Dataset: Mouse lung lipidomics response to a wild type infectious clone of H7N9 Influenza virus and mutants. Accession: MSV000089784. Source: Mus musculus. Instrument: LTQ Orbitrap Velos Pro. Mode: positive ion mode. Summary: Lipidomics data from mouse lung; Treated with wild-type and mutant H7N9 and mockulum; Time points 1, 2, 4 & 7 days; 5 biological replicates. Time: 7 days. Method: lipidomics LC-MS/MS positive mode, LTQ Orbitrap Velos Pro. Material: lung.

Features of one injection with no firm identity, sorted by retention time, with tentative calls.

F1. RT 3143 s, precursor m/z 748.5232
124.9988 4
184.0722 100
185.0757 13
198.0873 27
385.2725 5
Best ion formula, uncertain: C43H75NO7P+. Likely class: Glycerophospholipids. Confidence 0.71.
Peak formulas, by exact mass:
  385.2725: C25H37O3+
  198.0873: C6H17NO4P+
  184.0722: C5H15NO4P+
  124.9988: C2H6O4P+

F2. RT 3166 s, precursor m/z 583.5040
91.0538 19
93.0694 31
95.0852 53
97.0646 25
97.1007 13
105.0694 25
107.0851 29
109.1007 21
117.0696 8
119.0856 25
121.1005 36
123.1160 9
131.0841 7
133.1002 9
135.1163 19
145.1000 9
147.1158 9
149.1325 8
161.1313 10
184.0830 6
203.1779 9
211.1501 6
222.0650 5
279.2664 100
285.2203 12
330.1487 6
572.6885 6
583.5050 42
Best ion formula, uncertain: C39H67O3+. Confidence 0.51.
Peak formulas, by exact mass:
  583.5050: C39H67O3+ precursor
  285.2203: C20H29O+
  279.2664: C19H35O+
  203.1779: C15H23+
  161.1313: C12H17+
  149.1325: C11H17+
  147.1158: C11H15+
  145.1000: C11H13+
  135.1163: C10H15+
  133.1002: C10H13+
  131.0841: C10H11+
  123.1160: C9H15+
  121.1005: C9H13+
  119.0856: C9H11+
  117.0696: C9H9+
  109.1007: C8H13+
  107.0851: C8H11+
  105.0694: C8H9+
  97.1007: C7H13+
  97.0646: C6H9O+
  95.0852: C7H11+
  93.0694: C7H9+
  91.0538: C7H7+

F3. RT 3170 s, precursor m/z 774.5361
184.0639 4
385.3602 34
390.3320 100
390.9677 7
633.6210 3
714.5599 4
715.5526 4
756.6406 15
The ion is C45H77NO7P+. This scan alone may not settle the call.

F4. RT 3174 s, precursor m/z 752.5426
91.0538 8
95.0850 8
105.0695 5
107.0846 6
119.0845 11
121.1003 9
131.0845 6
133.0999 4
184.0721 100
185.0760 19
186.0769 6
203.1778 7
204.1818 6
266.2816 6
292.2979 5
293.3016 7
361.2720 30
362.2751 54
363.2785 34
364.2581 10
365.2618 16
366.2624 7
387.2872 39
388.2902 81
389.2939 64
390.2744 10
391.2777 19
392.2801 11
Small ions: 131.0845 C10H11+, 121.1003 C9H13+, 119.0845 C9H11+, 107.0846 C8H11+, 105.0695 C8H9+, 95.0850 C7H11+, 91.0538 C7H7+.

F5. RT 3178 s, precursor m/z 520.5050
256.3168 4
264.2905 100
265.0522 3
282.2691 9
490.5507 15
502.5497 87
The ion is C34H66NO2+. This scan alone may not settle the call. Some main peaks are unassigned, so the spectrum may be mixed.

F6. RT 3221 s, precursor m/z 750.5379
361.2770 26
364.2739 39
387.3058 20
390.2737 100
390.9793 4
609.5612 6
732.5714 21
The ion is C43H77NO7P+. Likely class: Glycerophospholipids. This scan alone may not settle the call. Confidence 0.98.
Peak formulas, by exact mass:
  390.2737: C20H41NO4P+

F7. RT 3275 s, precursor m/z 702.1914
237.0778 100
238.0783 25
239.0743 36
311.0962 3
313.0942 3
Not annotated.

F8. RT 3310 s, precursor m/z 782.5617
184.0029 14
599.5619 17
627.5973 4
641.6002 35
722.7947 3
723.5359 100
The ion is C42H82NNaO8P+. This scan alone may not settle the call.

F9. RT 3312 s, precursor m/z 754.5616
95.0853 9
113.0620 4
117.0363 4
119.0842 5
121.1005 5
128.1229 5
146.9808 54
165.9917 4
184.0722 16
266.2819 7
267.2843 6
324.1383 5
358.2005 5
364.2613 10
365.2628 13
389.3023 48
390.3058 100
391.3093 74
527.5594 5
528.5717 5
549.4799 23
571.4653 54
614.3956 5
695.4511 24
Small ions: 121.1005 C9H13+, 95.0853 C7H11+.

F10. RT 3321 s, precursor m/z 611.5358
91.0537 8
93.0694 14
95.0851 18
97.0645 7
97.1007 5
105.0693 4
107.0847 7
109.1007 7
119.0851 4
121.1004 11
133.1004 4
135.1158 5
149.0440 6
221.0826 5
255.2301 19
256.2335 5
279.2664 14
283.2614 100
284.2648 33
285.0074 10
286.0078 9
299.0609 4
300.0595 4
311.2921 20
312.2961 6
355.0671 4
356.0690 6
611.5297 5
Small ions: 135.1158 C10H15+, 121.1004 C9H13+, 109.1007 C8H13+, 107.0847 C8H11+, 97.0645 C6H9O+, 95.0851 C7H11+, 93.0694 C7H9+, 91.0537 C7H7+.

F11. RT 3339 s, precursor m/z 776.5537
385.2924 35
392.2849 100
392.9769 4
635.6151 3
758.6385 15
Best ion formula, uncertain: C45H79NO7P+.

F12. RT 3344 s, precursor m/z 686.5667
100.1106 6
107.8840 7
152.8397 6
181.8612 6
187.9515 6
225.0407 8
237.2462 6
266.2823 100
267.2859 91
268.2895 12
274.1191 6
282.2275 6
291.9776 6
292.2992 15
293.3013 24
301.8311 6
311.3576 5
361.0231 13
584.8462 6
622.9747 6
Best ion formula, uncertain: C43H76NO5+. This scan alone may not settle the call.

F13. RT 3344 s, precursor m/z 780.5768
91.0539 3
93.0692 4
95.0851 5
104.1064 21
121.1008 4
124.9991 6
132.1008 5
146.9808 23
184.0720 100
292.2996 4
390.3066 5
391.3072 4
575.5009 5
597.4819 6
Small ions: 104.1064 C5H14NO+, 95.0851 C7H11+. Possible markers: 104.1064 (choline).

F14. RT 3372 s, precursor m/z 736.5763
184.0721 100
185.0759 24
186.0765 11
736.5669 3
A weak lead: PC O-32:0;O, C40H82NO8P, [M+H]+. Confidence 0.83.
Peak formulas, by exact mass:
  184.0721: C5H15NO4P+

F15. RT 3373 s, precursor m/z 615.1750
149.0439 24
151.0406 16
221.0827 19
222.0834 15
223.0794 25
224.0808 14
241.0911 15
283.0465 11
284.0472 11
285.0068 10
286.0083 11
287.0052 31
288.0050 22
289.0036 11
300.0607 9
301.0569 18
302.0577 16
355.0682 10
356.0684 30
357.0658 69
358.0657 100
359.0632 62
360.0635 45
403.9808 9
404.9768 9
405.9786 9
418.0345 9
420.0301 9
Small ions: 149.0439 C5H9O5+. Formula candidates: C33H31N2O8S+, score 0.16.

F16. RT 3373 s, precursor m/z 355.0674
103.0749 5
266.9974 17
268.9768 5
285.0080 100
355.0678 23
Reads as siloxane background ion. Confidence 0.95.

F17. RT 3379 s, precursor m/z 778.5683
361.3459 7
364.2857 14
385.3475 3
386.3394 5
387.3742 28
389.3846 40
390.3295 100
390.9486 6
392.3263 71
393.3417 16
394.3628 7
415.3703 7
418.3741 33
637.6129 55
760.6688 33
Best ion formula, uncertain: C45H81NO7P+. This scan alone may not settle the call.

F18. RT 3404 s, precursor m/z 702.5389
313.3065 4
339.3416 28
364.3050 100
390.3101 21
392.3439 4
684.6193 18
Best ion formula, uncertain: C39H77NO7P+.

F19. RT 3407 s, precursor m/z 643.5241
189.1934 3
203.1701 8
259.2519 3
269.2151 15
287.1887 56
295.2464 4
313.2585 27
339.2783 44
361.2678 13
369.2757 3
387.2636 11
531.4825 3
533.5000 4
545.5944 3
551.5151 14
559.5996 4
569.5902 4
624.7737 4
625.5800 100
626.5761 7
The ion is C41H71O5+. This scan alone may not settle the call. Some main peaks are unassigned, so the spectrum may be mixed.
